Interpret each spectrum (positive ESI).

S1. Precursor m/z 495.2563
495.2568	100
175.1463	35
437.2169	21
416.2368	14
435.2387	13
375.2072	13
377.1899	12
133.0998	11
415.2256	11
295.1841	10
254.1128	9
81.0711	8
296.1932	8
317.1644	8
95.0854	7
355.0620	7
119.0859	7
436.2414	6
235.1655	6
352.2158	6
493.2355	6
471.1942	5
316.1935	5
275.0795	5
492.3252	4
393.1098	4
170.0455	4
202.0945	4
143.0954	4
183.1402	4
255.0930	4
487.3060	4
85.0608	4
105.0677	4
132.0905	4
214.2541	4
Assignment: Ion formula probably C26H39O9+. This scan alone may not settle the call. tR 327 s.

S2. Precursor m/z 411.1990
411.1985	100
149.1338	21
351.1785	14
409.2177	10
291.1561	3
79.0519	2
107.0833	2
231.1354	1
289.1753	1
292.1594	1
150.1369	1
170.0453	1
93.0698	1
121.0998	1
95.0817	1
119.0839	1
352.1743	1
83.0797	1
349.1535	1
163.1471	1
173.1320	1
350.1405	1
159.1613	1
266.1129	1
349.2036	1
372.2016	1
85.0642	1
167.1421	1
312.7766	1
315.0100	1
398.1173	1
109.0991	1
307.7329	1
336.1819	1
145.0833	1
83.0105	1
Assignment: Ion C19H32NaO8+, likely [M+Na]+ of C19H32O8; structure open. tR 320 s.

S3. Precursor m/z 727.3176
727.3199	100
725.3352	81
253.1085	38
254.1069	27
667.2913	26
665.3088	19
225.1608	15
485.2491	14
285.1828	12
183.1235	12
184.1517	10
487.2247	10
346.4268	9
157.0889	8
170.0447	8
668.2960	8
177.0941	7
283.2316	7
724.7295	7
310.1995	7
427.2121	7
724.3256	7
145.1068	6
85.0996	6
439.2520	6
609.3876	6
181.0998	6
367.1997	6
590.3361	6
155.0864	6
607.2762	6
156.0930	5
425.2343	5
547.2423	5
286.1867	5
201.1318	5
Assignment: Precursor loses C2H4O2 to 667.2913. By mass alone: 145.1068 C5H13N4O+. tR 334 s.

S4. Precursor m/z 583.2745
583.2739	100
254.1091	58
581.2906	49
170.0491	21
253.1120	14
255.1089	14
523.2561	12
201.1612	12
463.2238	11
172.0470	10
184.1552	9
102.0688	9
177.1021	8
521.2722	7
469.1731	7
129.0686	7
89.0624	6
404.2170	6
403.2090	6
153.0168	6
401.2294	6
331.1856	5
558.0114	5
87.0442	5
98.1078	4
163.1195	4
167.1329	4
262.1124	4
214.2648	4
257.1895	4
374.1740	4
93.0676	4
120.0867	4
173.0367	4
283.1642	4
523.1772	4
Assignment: Precursor loses C6H12O6 to 403.2090. By mass alone: 129.0686 C10H9+, 87.0442 C4H7O2+. tR 334 s.

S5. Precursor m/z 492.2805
175.1466	100	C13H19+
415.2355	46
253.1073	17	C16H15NO2+•
355.2101	10	C19H31O6+
176.1496	9
416.2330	9
255.1124	8
105.0686	8	C8H9+
295.1976	7
353.2312	7	C20H33O5+
435.2347	7
235.1665	6	C15H23O2+
254.1031	6
373.1978	6	C22H29O5+
147.1142	6
172.0418	6
134.1029	6
405.1623	5
145.1003	5	C11H13+
215.1757	5
133.1003	5	C10H13+
375.2126	5	C22H31O5+
426.1467	4
153.0214	4
142.1367	4
421.1292	4
177.1172	4
443.1843	4
231.1772	4
177.1533	4
444.1609	4
193.1792	3
492.2785	3	C23H42NO10+ (precursor)
293.2227	3
367.0980	3
439.3652	3
Assignment: Ion C23H42NO10+, likely [M+NH4]+ of C23H38O10; structure open. This scan alone may not settle the call. Estimated probability 0.87. tR 334 s.

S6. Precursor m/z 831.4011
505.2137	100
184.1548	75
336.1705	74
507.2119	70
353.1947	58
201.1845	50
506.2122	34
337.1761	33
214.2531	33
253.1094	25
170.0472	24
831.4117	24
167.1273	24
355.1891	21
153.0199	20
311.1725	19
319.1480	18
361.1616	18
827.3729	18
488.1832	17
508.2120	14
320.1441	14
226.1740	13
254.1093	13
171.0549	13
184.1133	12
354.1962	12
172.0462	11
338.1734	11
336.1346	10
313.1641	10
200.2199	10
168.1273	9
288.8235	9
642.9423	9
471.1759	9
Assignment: By mass alone: 167.1273 C8H15N4+. tR 327 s.

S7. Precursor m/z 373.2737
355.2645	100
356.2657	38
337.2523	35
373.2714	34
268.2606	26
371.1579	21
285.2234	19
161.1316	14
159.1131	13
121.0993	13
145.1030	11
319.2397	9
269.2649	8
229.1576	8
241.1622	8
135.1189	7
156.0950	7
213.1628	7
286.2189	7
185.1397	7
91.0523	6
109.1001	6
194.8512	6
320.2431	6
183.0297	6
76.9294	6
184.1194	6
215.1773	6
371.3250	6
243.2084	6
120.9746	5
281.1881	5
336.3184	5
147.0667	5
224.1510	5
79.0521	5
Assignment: Ion formula C24H37O3+; adduct and structure open. Possibly formed in the source. tR 332 s.

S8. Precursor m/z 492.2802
175.1477	100	C13H19+
415.2307	35	C21H35O8+ (C2H7NO2 lost)
176.1511	14
254.1068	13	C20H14+•
119.0845	12	C9H11+
355.2094	11	C19H31O6+
253.1073	9
133.0996	8	C10H13+
416.2369	8
147.1182	5
135.1158	4
353.2287	3
413.2647	3
417.2429	3
170.0450	3
172.0471	3
295.1951	3
313.2090	3
117.0662	3
253.9850	3
437.2133	3
419.1743	2
173.1300	2
438.2029	2
421.1751	2
105.0705	2
444.1535	2
134.1036	2
177.1582	2
184.1541	2
478.2666	2
93.0681	2
125.1159	2
175.0382	2
435.2193	2
249.2209	2
Assignment: Ion C23H42NO10+, likely [M+NH4]+ of C23H38O10; structure open. Likely class: Carboxylic acids and derivatives. Estimated probability 0.83. tR 333 s.
Structure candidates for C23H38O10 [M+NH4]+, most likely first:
- (4,6,7,9-tetraacetyloxy-5-propyldecan-2-yl) acetate, CCCC(C(CC(C)OC(C)=O)OC(C)=O)C(OC(C)=O)C(CC(C)OC(C)=O)OC(C)=O: 0.09
- CCCC(CC(CC(CC(CC(C)OC(C)=O)OC(C)=O)OC(C)=O)OC(C)=O)OC(C)=O (in silico): 0.05
- other: 0.86

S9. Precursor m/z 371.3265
268.2629	100	C17H34NO+
269.2667	19
371.3284	10	C21H43N2O3+ (precursor)
211.2058	2
270.2656	1
Assignment: Ion formula probably C21H43N2O3+. Estimated probability 0.77. tR 322 s.

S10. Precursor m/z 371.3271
268.2632	100	C17H34NO+
269.2659	17
371.3269	12	C21H43N2O3+ (precursor)
Assignment: Ion formula probably C21H43N2O3+. Estimated probability 0.77. tR 325 s.

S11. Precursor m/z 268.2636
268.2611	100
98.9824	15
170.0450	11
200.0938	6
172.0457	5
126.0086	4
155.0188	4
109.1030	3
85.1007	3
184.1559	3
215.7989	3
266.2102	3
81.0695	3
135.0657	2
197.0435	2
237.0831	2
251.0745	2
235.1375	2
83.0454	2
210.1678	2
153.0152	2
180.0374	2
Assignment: By mass alone: 85.1007 C6H13+, 81.0695 C6H9+. tR 326 s.

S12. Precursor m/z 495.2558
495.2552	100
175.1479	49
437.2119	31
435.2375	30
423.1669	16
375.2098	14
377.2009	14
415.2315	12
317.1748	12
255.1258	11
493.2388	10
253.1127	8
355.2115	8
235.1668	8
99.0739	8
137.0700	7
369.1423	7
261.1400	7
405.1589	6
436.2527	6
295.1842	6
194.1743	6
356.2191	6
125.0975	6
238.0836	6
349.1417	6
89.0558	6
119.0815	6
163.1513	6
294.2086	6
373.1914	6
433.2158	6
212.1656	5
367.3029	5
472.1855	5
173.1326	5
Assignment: Ion formula probably C24H40NaO9+. This scan alone may not settle the call. tR 326 s.

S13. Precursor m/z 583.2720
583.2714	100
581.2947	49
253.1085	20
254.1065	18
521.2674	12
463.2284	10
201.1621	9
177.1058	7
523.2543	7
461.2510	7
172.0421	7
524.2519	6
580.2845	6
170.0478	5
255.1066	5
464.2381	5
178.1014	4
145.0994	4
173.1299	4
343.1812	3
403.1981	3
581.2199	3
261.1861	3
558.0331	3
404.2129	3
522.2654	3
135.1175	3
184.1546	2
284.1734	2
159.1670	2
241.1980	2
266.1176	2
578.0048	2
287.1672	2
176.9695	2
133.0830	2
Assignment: Ion formula probably C27H44NaO12+. This scan alone may not settle the call. tR 334 s.

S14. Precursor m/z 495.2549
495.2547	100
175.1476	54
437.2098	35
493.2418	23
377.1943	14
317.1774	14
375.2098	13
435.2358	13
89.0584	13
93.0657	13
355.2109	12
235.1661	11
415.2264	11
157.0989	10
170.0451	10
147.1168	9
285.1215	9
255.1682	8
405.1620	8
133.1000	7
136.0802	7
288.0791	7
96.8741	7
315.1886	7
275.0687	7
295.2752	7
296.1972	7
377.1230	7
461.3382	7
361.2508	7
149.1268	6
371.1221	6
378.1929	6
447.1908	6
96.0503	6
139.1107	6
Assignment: Ion formula probably C26H39O9+. This scan alone may not settle the call. tR 326 s.

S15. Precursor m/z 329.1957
149.1311	100	C11H17+
93.0690	21	C7H9+
79.0528	11	C6H7+
107.0840	10	C8H11+
95.0855	5	C7H11+
81.0661	5
150.1422	4
121.0996	4	C9H13+
83.0847	4
134.1053	3
195.1443	3
85.0580	3
270.2524	3
293.2043	3
147.1156	3
122.1645	3
135.1150	2
179.1399	2
249.2185	2
149.0603	2
170.0403	2
83.0477	2
212.1686	2
327.1739	2
108.0894	2
171.0171	2
327.2757	2
139.1116	2
124.0516	2
220.0640	2
80.0566	2
94.0718	2
193.1533	1
311.2420	1
269.1687	1
Assignment: Ion C17H29O6+, likely [M+H]+ of C17H28O6; structure open. Likely class: Carboxylic acids and derivatives. Estimated probability 0.86. tR 322 s.

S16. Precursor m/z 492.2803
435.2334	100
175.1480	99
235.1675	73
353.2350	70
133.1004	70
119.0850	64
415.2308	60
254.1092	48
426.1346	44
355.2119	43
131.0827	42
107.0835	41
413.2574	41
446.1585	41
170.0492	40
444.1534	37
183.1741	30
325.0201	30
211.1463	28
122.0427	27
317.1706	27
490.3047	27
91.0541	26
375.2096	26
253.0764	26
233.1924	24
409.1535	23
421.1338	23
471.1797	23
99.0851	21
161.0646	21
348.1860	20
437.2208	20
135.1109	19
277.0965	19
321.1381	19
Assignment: Ion formula C23H42NO10+; adduct and structure open. This scan alone may not settle the call. tR 326 s.

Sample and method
Source: Homo sapiens
Instrument: maXis impact HD
Preparation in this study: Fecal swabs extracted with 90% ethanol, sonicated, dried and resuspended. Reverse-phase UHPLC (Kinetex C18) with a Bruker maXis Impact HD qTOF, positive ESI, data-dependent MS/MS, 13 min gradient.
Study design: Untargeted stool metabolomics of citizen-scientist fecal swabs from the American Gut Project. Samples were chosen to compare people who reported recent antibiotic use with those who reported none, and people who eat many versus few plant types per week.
Extract: 90% ethanol-water
Material: stool (fecal swab)
Method: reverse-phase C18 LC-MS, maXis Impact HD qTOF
Title: American Gut Phase 1 - Metabolomics
Accession: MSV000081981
